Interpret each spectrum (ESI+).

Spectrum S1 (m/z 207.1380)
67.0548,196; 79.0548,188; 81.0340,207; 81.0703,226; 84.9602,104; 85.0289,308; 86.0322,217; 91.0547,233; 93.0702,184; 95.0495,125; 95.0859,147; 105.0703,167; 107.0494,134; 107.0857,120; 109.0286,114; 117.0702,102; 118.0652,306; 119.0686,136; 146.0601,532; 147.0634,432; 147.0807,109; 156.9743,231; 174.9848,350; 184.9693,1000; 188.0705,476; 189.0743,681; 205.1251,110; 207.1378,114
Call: Tentative composition C13H19O2+. Another ion of the same compound would help confirm this. Much of the strong signal is not assigned to this ion. Retention 65 s.

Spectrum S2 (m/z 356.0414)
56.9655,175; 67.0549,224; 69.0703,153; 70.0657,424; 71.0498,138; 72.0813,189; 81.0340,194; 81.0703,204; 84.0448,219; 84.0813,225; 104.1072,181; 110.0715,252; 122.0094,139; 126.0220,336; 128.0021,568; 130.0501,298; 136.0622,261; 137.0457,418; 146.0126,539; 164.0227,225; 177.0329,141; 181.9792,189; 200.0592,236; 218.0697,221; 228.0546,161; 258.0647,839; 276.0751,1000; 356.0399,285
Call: Mass differences fit H3PO4 to 258.0647. Small ions: 136.0622 C5H6N5+, 130.0501 C5H8NO3+, 110.0715 C5H8N3+, 104.1072 C5H14NO+, 84.0813 C5H10N+, 84.0448 C4H6NO+, 81.0703 C6H9+, 81.0340 C5H5O+, 72.0813 C4H10N+, 71.0498 C4H7O+, 70.0657 C4H8N+, 69.0703 C5H9+, 67.0549 C5H7+. Often a marker: 136.0622 (protonated adenine), 110.0715 (histidine immonium), 104.1072 (choline); isomers are possible. No confident formula. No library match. Retention 38 s.

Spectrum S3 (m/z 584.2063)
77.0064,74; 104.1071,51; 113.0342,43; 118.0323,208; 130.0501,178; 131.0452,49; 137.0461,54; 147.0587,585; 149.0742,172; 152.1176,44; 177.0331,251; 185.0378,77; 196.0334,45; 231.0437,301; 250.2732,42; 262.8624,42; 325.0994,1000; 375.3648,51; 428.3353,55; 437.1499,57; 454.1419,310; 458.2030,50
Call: C21H38N5O10S2+; most likely C21H37N5O10S2 as [M+H]+. No structure assigned. Confidence 0.89. Retention 84 s.
Fragment ions: 77.0064 C2H5OS+; 104.1071 C5H14NO+; 113.0342 C4H5N2O2+; 118.0323 C4H8NOS+; 130.0501 C5H8NO3+; 131.0452 C4H7N2O3+; 147.0587 C5H11N2OS+; 149.0742 C5H13N2OS+; 185.0378 C7H9N2O2S+
Structure candidates for C21H37N5O10S2 [M+H]+, most likely first: 0.23 CC(C)(CO)C(O)C(=O)NCCC(=O)NCCSSCC(NC(=O)CCC(N)C(=O)O)C(=O)NCC(=O)O (in silico); 0.77 none of these

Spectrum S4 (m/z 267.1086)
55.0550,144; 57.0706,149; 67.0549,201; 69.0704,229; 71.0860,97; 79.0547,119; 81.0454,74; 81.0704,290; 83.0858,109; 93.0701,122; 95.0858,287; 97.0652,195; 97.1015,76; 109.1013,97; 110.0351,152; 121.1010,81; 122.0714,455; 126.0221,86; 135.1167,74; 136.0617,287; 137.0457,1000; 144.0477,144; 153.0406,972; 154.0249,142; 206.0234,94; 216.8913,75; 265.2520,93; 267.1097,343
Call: C11H15N4O4+; most likely C11H14N4O4 as [M+H]+. No structure assigned. Confidence 0.74. Retention 93 s.
Fragment ions: 55.0550 C4H7+; 57.0706 C4H9+; 67.0549 C5H7+; 69.0704 C5H9+; 71.0860 C5H11+; 79.0547 C6H7+; 81.0454 C4H5N2+; 81.0704 C6H9+; 83.0858 C6H11+; 93.0701 C7H9+; 95.0858 C7H11+; 97.0652 C6H9O+; 97.1015 C7H13+; 109.1013 C8H13+; 110.0351 C4H4N3O+; 121.1010 C9H13+; 122.0714 C6H8N3+; 136.0617 C4H10NO4+; 137.0457 C5H5N4O+; 153.0406 C5H5N4O2+; 154.0249 C5H4N3O3+; 267.1097 C11H15N4O4+ precursor

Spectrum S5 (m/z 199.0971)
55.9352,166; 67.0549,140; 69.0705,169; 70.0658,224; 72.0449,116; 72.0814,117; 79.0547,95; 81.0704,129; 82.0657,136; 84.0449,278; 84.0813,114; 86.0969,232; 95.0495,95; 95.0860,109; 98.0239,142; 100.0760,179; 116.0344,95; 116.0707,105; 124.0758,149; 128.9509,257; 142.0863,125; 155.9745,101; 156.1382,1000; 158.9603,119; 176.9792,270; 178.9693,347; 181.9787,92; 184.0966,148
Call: Mass differences fit C5H8O4 to 67.0549. Small ions: 95.0860 C7H11+, 95.0495 C6H7O+, 82.0657 C5H8N+, 81.0704 C6H9+, 79.0547 C6H7+, 70.0658 C4H8N+, 69.0705 C5H9+, 67.0549 C5H7+. Often a marker: 70.0658 (proline immonium); isomers are possible. No confident formula. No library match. Retention 40 s.

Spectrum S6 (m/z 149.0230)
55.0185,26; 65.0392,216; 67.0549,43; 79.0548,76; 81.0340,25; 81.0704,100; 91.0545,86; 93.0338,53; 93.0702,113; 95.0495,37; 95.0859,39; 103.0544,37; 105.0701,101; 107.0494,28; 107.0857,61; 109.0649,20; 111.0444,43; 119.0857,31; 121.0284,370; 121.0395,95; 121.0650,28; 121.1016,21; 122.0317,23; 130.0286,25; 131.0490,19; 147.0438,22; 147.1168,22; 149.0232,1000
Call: Composition C8H5O3+; not identified further. Retention 2 s.

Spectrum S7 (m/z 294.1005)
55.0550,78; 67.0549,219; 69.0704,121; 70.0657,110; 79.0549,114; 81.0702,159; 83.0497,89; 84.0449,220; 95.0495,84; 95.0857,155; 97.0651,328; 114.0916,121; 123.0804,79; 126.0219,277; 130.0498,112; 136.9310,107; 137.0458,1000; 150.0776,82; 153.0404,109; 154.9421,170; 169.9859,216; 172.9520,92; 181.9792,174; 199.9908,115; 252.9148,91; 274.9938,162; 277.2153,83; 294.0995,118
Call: Small ions: 130.0498 C5H8NO3+, 114.0916 C6H12NO+, 97.0651 C6H9O+, 95.0857 C7H11+, 95.0495 C6H7O+, 84.0449 C4H6NO+, 83.0497 C5H7O+, 81.0702 C6H9+, 79.0549 C6H7+, 70.0657 C4H8N+, 69.0704 C5H9+, 67.0549 C5H7+, 55.0550 C4H7+. Often a marker: 84.0449 (glutamate or glutamine fragment); isomers are possible. No confident formula. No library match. Retention 46 s.

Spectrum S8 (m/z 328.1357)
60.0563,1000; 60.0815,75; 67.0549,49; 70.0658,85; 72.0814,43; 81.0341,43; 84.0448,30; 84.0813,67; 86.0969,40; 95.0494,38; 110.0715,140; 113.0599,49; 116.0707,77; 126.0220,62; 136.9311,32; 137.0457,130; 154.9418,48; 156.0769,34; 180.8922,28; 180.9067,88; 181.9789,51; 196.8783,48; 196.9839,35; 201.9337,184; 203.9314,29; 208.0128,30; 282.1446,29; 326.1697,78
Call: Small ions: 116.0707 C5H10NO2+, 110.0715 C5H8N3+, 84.0813 C5H10N+, 70.0658 C4H8N+, 60.0815 C3H10N+. No confident formula. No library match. Retention 23 s.

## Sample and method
Source: Mus musculus
Acquired on: Q Exactive
This injection: method: C8 column, positive mode, Q Exactive; extract: methanol-water (1:1); latitude and longitude as deposited: 35.19 N, 97.44 W; material: heart slices
Project: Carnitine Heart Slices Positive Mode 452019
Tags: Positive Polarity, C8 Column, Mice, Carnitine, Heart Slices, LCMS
